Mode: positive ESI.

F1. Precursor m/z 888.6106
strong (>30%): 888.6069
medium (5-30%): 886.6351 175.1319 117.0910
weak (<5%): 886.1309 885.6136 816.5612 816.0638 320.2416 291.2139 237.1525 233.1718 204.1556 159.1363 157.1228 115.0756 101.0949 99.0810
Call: Fragments with one fitting formula: 157.1228 C9H17O2+, 117.0910 C6H13O2+, 115.0756 C6H11O2+. Elutes at 508 s.

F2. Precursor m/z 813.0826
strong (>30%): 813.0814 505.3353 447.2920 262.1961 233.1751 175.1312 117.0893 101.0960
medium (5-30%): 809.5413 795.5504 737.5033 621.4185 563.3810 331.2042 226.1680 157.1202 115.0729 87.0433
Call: Fragments with one fitting formula: 101.0960 C6H13O+, 87.0433 C4H7O2+. Elutes at 508 s.

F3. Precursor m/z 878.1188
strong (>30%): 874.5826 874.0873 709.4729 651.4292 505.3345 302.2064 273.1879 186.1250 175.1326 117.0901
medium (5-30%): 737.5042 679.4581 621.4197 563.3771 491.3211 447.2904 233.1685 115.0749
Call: No confident match or formula. Elutes at 509 s.

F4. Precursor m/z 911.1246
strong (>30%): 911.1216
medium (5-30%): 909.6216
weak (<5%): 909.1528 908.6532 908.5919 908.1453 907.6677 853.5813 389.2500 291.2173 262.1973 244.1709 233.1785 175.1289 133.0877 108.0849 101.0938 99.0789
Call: Not annotated. Elutes at 509 s.

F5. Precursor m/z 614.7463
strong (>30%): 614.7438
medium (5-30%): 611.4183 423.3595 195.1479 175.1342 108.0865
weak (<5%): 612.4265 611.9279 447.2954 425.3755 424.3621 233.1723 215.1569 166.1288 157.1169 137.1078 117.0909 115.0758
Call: Fragments with one fitting formula: 137.1078 C8H13N2+, 117.0909 C6H13O2+, 115.0758 C6H11O2+. Elutes at 509 s.

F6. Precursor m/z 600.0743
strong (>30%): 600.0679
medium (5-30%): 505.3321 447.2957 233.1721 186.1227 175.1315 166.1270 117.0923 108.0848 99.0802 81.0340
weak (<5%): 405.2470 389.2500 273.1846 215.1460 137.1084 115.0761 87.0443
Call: Fragments with one fitting formula: 99.0802 C6H11O+, 87.0443 C4H7O2+, 81.0340 C5H5O+. Elutes at 510 s.

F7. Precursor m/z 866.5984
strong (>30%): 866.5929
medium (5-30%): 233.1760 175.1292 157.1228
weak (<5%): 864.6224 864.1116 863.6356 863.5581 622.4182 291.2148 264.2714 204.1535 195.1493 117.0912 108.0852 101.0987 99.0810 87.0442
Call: Fragments with one fitting formula: 117.0912 C6H13O2+, 99.0810 C6H11O+, 87.0442 C4H7O2+. Elutes at 510 s.

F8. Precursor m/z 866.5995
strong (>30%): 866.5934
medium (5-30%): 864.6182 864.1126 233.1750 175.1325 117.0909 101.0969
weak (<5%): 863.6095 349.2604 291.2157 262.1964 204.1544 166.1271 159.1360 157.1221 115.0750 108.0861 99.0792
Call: Fragments with one fitting formula: 157.1221 C9H17O2+, 117.0909 C6H13O2+, 115.0750 C6H11O2+. Elutes at 511 s.

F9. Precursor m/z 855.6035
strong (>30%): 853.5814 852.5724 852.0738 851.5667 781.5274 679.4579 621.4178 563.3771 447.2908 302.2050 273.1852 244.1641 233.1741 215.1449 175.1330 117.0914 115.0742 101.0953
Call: Fragments with one fitting formula: 117.0914 C6H13O2+. Elutes at 512 s.

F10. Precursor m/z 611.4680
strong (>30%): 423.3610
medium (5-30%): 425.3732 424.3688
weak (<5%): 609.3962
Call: Tentative composition C39H63O5+. A better scan would help confirm this. Elutes at 512 s.
Annotated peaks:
- 423.3610: C30H47O+
- 424.3688: C30H48O+•

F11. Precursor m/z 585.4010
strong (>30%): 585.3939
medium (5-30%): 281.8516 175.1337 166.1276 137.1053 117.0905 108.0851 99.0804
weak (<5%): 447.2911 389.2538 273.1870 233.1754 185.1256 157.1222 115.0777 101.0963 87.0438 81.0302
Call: Fragments with one fitting formula: 157.1222 C9H17O2+, 101.0963 C6H13O+, 99.0804 C6H11O+, 87.0438 C4H7O2+. Elutes at 512 s.

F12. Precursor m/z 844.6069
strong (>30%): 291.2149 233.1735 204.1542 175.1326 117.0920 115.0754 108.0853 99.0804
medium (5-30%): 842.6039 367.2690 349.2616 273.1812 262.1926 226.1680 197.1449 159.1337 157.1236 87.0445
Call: Fragments with one fitting formula: 115.0754 C6H11O2+, 99.0804 C6H11O+, 87.0445 C4H7O2+. Elutes at 513 s.

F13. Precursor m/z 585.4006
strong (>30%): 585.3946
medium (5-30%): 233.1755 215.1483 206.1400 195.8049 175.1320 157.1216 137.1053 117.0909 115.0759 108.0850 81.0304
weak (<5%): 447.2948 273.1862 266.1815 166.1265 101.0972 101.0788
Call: Fragments with one fitting formula: 117.0909 C6H13O2+, 115.0759 C6H11O2+. Elutes at 513 s.

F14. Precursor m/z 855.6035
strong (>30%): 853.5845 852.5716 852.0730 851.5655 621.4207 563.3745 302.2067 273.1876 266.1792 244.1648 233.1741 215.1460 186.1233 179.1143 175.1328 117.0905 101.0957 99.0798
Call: Not annotated. Elutes at 513 s.

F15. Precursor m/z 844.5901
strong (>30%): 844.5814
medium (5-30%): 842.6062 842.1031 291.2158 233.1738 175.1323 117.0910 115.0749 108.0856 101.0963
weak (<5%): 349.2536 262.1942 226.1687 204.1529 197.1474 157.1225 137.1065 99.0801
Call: Fragments with one fitting formula: 157.1225 C9H17O2+, 137.1065 C8H13N2+, 117.0910 C6H13O2+, 101.0963 C6H13O+, 99.0801 C6H11O+. Elutes at 514 s.

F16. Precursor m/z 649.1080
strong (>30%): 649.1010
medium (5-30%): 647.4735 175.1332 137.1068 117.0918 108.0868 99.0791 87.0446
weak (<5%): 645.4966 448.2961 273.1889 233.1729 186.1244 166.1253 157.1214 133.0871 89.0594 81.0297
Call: Fragments with one fitting formula: 137.1068 C8H13N2+, 89.0594 C4H9O2+, 87.0446 C4H7O2+. Elutes at 514 s.

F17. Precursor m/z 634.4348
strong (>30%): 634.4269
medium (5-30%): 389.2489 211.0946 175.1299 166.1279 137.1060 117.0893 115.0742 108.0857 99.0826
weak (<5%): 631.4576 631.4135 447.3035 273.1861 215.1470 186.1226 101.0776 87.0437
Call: Fragments with one fitting formula: 87.0437 C4H7O2+. Elutes at 515 s.

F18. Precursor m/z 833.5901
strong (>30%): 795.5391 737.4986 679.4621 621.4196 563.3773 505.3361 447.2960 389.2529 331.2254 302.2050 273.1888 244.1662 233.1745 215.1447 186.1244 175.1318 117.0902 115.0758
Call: Fragments with one fitting formula: 115.0758 C6H11O2+. Elutes at 515 s.

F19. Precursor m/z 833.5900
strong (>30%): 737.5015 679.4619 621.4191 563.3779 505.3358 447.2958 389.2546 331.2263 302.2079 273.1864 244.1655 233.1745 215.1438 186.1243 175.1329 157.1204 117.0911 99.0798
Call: Fragments with one fitting formula: 117.0911 C6H13O2+. Elutes at 516 s.

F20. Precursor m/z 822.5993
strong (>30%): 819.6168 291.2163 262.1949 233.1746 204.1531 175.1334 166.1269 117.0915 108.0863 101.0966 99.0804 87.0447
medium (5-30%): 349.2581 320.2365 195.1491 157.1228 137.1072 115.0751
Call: Tentative composition C47H85NO8P+. Elutes at 516 s.
Annotated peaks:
- 87.0447: C4H7O2+
- 99.0804: C6H11O+
- 101.0966: C6H13O+
- 115.0751: C6H11O2+
- 117.0915: C6H13O2+
- 157.1228: C9H17O2+
- 175.1334: C9H19O3+
- 233.1746: C12H25O4+
- 291.2163: C15H31O5+
- 320.2365: C23H30N+

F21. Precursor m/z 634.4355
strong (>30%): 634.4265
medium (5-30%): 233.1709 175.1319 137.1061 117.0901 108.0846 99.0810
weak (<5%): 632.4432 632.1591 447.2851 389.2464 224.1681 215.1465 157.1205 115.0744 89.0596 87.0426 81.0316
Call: Fragments with one fitting formula: 99.0810 C6H11O+, 89.0596 C4H9O2+. Elutes at 516 s.

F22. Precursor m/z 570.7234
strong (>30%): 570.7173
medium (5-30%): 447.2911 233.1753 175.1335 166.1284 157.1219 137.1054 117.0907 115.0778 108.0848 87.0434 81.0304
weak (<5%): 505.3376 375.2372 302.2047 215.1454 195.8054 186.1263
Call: Fragments with one fitting formula: 157.1219 C9H17O2+, 117.0907 C6H13O2+, 87.0434 C4H7O2+. Elutes at 516 s.

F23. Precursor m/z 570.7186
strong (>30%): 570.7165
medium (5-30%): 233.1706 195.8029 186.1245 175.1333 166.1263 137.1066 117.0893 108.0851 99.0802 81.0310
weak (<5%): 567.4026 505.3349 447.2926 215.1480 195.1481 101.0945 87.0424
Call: Fragments with one fitting formula: 137.1066 C8H13N2+, 99.0802 C6H11O+. Elutes at 517 s.

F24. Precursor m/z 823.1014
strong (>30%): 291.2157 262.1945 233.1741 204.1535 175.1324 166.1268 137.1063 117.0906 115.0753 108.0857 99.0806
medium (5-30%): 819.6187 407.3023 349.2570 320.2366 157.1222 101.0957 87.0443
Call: Fragments with one fitting formula: 157.1222 C9H17O2+, 115.0753 C6H11O2+, 101.0957 C6H13O+, 99.0806 C6H11O+, 87.0443 C4H7O2+. Elutes at 518 s.

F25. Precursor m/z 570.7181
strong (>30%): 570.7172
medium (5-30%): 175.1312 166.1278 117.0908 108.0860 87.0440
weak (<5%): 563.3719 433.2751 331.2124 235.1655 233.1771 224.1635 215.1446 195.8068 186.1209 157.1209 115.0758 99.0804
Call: Fragments with one fitting formula: 117.0908 C6H13O2+, 115.0758 C6H11O2+, 99.0804 C6H11O+, 87.0440 C4H7O2+. Elutes at 518 s.
